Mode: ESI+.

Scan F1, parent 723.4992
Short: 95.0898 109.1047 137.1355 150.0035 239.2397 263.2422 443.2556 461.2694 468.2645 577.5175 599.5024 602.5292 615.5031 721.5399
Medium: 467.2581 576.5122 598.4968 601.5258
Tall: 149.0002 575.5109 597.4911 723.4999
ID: [M+Na]+ of C39H73O8P; a weak lead is CCCCCC=CCC=CCCCCCCCC(=O)OCC(COP(=O)(O)OCC)OC(=O)CCCCCCCCCCCCCCC or something close to it. Retention 673 s.
Possible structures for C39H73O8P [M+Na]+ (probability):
- 1-palmitoyl-2-linoleoyl-glycero-3-phosphoethanol, CCCCCC=CCC=CCCCCCCCC(=O)OC(COC(=O)CCCCCCCCCCCCCCC)COP(=O)(O)OCC 30%
- CCCCCC=CCC=CCCCCCCCC(=O)OCC(COP(=O)(O)OCC)OC(=O)CCCCCCCCCCCCCCC 20%
- CCCCCC=CCC=CCCCCCCCC(=O)OC(COC(=O)C(C)CCCCCCCCCCCCC)COP(=O)(O)OCC 4%
- not listed 46%
Peaks:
- 443.2556 C21H41NaO6P+
- 467.2581 C23H41NaO6P+
- 575.5109 C37H67O4+
- 723.4999 precursor

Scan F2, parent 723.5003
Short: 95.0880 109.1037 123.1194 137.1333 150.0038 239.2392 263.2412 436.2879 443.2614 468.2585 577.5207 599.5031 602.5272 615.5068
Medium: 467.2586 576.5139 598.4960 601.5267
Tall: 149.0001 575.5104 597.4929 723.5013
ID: Ion formula probably C41H72O8P+. Another ion of the same compound would help confirm this. Retention 674 s.
Peaks:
- 149.0001 C4H6O4P+
- 443.2614 C23H40O6P+
- 467.2586 C25H40O6P+
- 575.5104 C37H67O4+
- 577.5207 C37H69O4+
- 601.5267 C39H69O4+
- 615.5068 C39H67O5+
- 723.5013 precursor

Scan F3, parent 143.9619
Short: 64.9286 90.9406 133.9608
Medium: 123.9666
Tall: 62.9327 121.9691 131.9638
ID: Reads as inorganic or metal-containing ion. Retention 677 s.

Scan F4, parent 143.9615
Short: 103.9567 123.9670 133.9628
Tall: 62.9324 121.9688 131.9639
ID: Reads as inorganic or metal-containing ion. Retention 680 s.

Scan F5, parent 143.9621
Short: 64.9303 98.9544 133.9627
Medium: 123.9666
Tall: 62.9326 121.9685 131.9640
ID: Reads as inorganic or metal-containing ion. Retention 684 s.

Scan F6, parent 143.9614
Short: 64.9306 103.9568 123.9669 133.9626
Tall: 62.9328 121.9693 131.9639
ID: Reads as inorganic or metal-containing ion. Retention 687 s.

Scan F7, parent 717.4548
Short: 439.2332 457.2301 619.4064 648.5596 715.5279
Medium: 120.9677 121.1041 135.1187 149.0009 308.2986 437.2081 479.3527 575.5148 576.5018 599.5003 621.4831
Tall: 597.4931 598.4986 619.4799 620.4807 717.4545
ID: Neutral losses: H3PO4 to 619.4799. Small ions: 135.1187 C10H15+. No confident formula. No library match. Retention 688 s.

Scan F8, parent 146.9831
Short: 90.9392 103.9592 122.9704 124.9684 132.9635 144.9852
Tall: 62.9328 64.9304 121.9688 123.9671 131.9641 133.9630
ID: Reads as inorganic or metal-containing ion. Retention 691 s.

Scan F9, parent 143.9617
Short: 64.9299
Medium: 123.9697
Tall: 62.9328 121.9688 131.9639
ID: Reads as inorganic or metal-containing ion. Retention 700 s.

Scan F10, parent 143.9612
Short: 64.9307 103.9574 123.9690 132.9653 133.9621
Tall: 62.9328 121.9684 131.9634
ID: Reads as inorganic or metal-containing ion. Retention 719 s.

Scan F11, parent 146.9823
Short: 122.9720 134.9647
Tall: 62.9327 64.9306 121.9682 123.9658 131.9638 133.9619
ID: Reads as inorganic or metal-containing ion. Retention 723 s.

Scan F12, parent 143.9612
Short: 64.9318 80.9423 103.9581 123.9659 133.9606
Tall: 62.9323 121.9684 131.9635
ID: Reads as inorganic or metal-containing ion. Retention 725 s.

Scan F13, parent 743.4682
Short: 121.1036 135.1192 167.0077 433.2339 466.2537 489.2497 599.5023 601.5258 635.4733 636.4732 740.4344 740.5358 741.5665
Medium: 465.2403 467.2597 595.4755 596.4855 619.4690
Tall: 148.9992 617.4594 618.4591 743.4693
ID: [M+Na]+ of C41H69O8P; a weak lead is CCC=CCC=CCC=CCCCCCCCC(=O)OCC(COP(=O)(O)OCC)OC(=O)CCCCCCCC=CCC=CCC=CCC or something close to it. Retention 728 s.
Possible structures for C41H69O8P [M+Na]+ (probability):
- CCC=CCC=CCC=CCCCCCCCC(=O)OCC(COP(=O)(O)OCC)OC(=O)CCCCCCCC=CCC=CCC=CCC 51%
- CCC=CCC=CCC=CCCCCCCCCCC(=O)OC(COC(=O)CCCCCC=CCC=CCC=CCC)COP(=O)(O)OCC 11%
- not listed 38%
Peaks:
- 148.9992 C2H7NaO4P+
- 433.2339 C19H39NaO7P+
- 465.2403 C23H39NaO6P+
- 601.5258 C39H69O4+
- 743.4693 precursor

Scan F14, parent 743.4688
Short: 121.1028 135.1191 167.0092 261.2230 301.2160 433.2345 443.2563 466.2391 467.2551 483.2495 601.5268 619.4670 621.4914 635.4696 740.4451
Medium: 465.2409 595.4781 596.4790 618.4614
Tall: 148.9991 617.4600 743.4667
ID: [M+Na]+ of C41H69O8P; a weak lead is CCC=CCC=CCC=CCCCCCCCC(=O)OCC(COP(=O)(O)OCC)OC(=O)CCCCCCCC=CCC=CCC=CCC or something close to it. Class: Glycerophospholipids. Retention 730 s.
Possible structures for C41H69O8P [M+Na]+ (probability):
- CCC=CCC=CCC=CCCCCCCCC(=O)OCC(COP(=O)(O)OCC)OC(=O)CCCCCCCC=CCC=CCC=CCC 51%
- CCC=CCC=CCC=CCCCCCCCCCC(=O)OC(COC(=O)CCCCCC=CCC=CCC=CCC)COP(=O)(O)OCC 11%
- not listed 38%
Peaks:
- 121.1028 C9H13+
- 148.9991 C2H7NaO4P+
- 261.2230 C18H29O+
- 433.2345 C19H39NaO7P+
- 443.2563 C21H41NaO6P+
- 467.2551 C23H41NaO6P+
- 595.4781 C39H63O4+
- 601.5268 C39H69O4+
- 743.4667 precursor

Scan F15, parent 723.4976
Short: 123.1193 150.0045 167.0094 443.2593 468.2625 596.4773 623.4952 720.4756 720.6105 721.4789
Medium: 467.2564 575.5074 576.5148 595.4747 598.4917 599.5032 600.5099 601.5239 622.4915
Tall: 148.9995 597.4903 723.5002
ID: [M+Na]+ of C39H73O8P; a weak lead is CCCCCC=CCC=CCCCCCCCC(=O)OCC(COP(=O)(O)OCC)OC(=O)CCCCCCCCCCCCCCC or something close to it. Class: Glycerophospholipids. Retention 737 s.
Possible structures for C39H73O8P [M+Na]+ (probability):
- 1-palmitoyl-2-linoleoyl-glycero-3-phosphoethanol, CCCCCC=CCC=CCCCCCCCC(=O)OC(COC(=O)CCCCCCCCCCCCCCC)COP(=O)(O)OCC 30%
- CCCCCC=CCC=CCCCCCCCC(=O)OCC(COP(=O)(O)OCC)OC(=O)CCCCCCCCCCCCCCC 20%
- CCCCCC=CCC=CCCCCCCCC(=O)OC(COC(=O)C(C)CCCCCCCCCCCCC)COP(=O)(O)OCC 4%
- not listed 46%
Peaks:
- 148.9995 C2H7NaO4P+
- 167.0094 C2H9NaO5P+
- 467.2564 C23H41NaO6P+
- 599.5032 C37H68NaO4+
- 601.5239 C37H70NaO4+
- 723.5002 precursor

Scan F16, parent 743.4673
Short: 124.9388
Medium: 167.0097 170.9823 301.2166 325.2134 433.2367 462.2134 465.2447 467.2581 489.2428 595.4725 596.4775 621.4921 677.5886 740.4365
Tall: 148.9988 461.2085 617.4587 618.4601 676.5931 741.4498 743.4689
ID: Ion formula probably C41H69NaO8P+. This scan alone may not settle the call. Retention 738 s.
Possible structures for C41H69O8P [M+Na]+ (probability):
- CCC=CCC=CCC=CCCCCCCCC(=O)OCC(COP(=O)(O)OCC)OC(=O)CCCCCCCC=CCC=CCC=CCC 30%
- CCC=CCC=CCC=CCCCCCCCCCC(=O)OC(COC(=O)CCCCCC=CCC=CCC=CCC)COP(=O)(O)OCC 7%
- not listed 63%
Peaks:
- 148.9988 C2H7NaO4P+
- 167.0097 C2H9NaO5P+
- 170.9823 C4H5NaO4P+
- 301.2166 C18H30NaO2+
- 461.2085 C23H35NaO6P+
- 465.2447 C25H38O6P+
- 595.4725 C37H64NaO4+
- 621.4921 C39H66NaO4+
- 743.4689 precursor

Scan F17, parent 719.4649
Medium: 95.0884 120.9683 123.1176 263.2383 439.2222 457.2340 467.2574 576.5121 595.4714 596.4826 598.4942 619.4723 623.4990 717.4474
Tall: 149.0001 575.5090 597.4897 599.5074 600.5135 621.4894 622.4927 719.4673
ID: Likely formula C39H69O8P ([M+Na]+, ion C39H69NaO8P+). Retention 740 s.
Peaks:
- 123.1176 C9H15+
- 263.2383 C18H31O+
- 457.2340 C21H39NaO7P+
- 595.4714 C37H64NaO4+
- 597.4897 C37H66NaO4+
- 599.5074 C37H68NaO4+
- 621.4894 C39H66NaO4+
- 719.4673 precursor

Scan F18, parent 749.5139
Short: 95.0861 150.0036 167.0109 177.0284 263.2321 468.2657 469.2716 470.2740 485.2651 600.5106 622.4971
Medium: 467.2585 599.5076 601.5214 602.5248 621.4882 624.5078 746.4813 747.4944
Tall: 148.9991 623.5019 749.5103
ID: Likely formula C41H75O8P ([M+Na]+, ion C41H75NaO8P+). Retention 745 s.
Possible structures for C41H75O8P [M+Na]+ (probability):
- CCCCCC=CCC=CCCCCCCCC(=O)OC(COC(=O)CCCCCCCC=CCCCCCCCC)COP(=O)(O)OCC 30%
- CCCCCC=CCC=CCC=CCCCCCCC(=O)OC(COC(=O)CCCCCCCCCCCCCCC)COP(=O)(O)OCC 9%
- not listed 61%
Peaks:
- 148.9991 C2H7NaO4P+
- 469.2716 C23H43NaO6P+
- 485.2651 C23H43NaO7P+
- 749.5103 precursor

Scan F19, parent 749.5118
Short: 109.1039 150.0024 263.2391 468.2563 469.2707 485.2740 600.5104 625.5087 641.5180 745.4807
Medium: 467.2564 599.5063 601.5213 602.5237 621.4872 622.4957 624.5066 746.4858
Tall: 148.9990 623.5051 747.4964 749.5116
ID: [M+Na]+ of C41H75O8P; a weak lead is CCCCCC=CCC=CCCCCCCCC(=O)OC(COC(=O)CCCCCCCC=CCCCCCCCC)COP(=O)(O)OCC or something close to it. Class: Glycerophospholipids. Retention 750 s.
Possible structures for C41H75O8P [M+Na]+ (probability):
- CCCCCC=CCC=CCCCCCCCC(=O)OC(COC(=O)CCCCCCCC=CCCCCCCCC)COP(=O)(O)OCC 51%
- CCC=CCC=CCC=CCCCCCCCCCC(=O)OC(COC(=O)CCCCCCCCCCCCCCC)COP(=O)(O)OCC 8%
- CCCC=CCC=CCCCCCCCC(=O)OC(COC(=O)CCCCCCCCCC=CCCCCCCCC)COP(=O)(O)OCC 4%
- not listed 37%
Peaks:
- 148.9990 C2H7NaO4P+
- 469.2707 C23H43NaO6P+
- 749.5116 precursor

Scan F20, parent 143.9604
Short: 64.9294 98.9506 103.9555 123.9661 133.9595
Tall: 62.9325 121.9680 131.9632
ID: Reads as inorganic or metal-containing ion. Retention 752 s.

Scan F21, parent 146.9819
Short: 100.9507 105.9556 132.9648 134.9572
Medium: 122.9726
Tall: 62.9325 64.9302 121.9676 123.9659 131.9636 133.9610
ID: Reads as inorganic or metal-containing ion. Retention 755 s.

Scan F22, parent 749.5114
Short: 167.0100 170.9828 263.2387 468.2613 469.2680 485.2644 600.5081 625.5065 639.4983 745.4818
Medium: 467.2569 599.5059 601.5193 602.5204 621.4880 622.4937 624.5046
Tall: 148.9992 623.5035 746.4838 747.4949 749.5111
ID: [M+Na]+ of C41H75O8P; a weak lead is CCCCCC=CCC=CCCCCCCCC(=O)OC(COC(=O)CCCCCCCC=CCCCCCCCC)COP(=O)(O)OCC or something close to it. Class: Glycerophospholipids. Retention 762 s.
Possible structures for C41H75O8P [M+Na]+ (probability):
- CCCCCC=CCC=CCCCCCCCC(=O)OC(COC(=O)CCCCCCCC=CCCCCCCCC)COP(=O)(O)OCC 51%
- CCC=CCC=CCC=CCCCCCCCCCC(=O)OC(COC(=O)CCCCCCCCCCCCCCC)COP(=O)(O)OCC 8%
- CCCC=CCC=CCCCCCCCC(=O)OC(COC(=O)CCCCCCCCCC=CCCCCCCCC)COP(=O)(O)OCC 4%
- not listed 37%
Peaks:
- 148.9992 C2H7NaO4P+
- 167.0100 C2H9NaO5P+
- 601.5193 C37H70NaO4+
- 749.5111 precursor

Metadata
Source given for the study: food metagenome
Acquired on: maXis
Study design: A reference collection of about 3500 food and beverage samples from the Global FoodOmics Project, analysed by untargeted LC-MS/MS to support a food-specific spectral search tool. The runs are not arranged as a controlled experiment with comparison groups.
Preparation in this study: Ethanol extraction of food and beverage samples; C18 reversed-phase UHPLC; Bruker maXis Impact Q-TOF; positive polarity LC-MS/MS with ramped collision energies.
Extract: ethanol
Material: food and beverage
Method: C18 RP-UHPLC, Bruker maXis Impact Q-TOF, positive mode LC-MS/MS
Study: Global Foodomics dataset 3500
Repository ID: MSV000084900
